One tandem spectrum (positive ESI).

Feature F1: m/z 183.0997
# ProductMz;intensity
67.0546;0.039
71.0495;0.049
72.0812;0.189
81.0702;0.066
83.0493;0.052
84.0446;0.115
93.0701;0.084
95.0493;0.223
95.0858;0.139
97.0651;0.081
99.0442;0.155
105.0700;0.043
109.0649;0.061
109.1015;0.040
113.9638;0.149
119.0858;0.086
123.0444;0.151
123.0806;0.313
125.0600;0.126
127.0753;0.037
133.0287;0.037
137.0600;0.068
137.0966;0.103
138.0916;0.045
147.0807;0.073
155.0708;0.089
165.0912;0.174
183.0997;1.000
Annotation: Tentative composition C6H11N6O+. Retention 0.9 min.

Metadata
Species: Homo sapiens
MS platform: Q Exactive
Sample: material: skin swab
Project: Pharm vs Control Skin study
MassIVE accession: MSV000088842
